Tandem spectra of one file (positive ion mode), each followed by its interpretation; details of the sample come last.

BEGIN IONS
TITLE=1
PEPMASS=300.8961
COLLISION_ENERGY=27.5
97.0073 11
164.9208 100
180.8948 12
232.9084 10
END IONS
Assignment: Reads as inorganic or metal-containing ion. The spectrum may be mixed. Elutes at 33.7 min.

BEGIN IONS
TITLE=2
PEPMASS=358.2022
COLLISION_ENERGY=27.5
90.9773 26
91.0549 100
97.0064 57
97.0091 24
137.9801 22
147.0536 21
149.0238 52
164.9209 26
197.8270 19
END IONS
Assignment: Best ion formula, uncertain: C21H28NO4+. Elutes at 33.6 min.

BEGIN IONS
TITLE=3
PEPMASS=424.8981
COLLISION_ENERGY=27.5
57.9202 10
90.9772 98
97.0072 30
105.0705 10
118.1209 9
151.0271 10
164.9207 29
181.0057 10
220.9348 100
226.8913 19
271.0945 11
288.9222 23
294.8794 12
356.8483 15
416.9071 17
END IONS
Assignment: Reads as inorganic or metal-containing ion. A better scan would help confirm this. The spectrum may be mixed. Elutes at 33.7 min.

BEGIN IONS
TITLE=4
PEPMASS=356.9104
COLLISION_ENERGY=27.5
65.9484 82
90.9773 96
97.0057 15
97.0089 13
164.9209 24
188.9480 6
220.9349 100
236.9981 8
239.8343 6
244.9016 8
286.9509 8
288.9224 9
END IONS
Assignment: Reads as inorganic or metal-containing ion. Elutes at 33.7 min.

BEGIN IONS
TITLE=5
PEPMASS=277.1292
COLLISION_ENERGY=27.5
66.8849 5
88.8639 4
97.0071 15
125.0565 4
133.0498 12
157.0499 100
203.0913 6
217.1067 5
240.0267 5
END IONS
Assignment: [M+H]+ of C12H20O7, probably Triethyl citrate, CCOC(=O)CC(O)(CC(=O)OCC)C(=O)OCC. Class: Carboxylic acids and derivatives. Elutes at 33.6 min.
Structure candidates for C12H20O7 [M+H]+, most likely first: Triethyl citrate, CCOC(=O)CC(O)(CC(=O)OCC)C(=O)OCC, p=0.84; none of these, p=0.16

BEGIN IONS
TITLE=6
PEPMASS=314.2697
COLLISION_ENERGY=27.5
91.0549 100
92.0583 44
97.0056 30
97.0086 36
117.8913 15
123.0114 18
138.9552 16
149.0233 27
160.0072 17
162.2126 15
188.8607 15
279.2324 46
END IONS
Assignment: Mass differences fit H2O + NH3 to 279.2324. A weak lead: FA 18:2;O, C18H32O3, [M+NH4]+. Much of the strong signal is not assigned to this ion. The spectrum may be mixed. Elutes at 33.7 min.

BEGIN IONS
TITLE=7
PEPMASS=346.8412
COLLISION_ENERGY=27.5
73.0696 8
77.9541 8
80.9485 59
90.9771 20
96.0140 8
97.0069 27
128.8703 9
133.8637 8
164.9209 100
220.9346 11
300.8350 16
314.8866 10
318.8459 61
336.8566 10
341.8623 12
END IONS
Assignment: Reads as inorganic or metal-containing ion. Elutes at 33.7 min.

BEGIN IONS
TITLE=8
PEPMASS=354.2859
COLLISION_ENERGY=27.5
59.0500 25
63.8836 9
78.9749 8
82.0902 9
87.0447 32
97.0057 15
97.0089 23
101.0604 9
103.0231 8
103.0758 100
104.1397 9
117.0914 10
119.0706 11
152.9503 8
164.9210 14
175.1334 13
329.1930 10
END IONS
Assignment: [M+NH4]+ of C17H36O6; best candidate, uncertain: CCCCOCCOCCOCOCCOCCOCCCC. A better scan would help confirm this. Elutes at 33.7 min.
Structure candidates for C17H36O6 [M+NH4]+, most likely first: CCCCOCCOCCOCOCCOCCOCCCC, p=0.56; none of these, p=0.44

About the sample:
Organism: Homo sapiens
Acquired on: Thermo Q Exactive Orbitrap
Preparation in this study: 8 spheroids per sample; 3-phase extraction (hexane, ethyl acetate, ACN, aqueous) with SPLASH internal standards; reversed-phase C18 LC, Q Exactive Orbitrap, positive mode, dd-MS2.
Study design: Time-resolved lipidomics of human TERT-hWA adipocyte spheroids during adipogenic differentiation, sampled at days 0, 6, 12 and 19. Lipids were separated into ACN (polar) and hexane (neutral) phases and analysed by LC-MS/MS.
Extract: hexane phase
Time: day 19
Method: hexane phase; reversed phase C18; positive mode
Treatment: adipogenic differentiation cocktail
Strain: TERT-hWA
Material: Adipocyte spheroids
Title: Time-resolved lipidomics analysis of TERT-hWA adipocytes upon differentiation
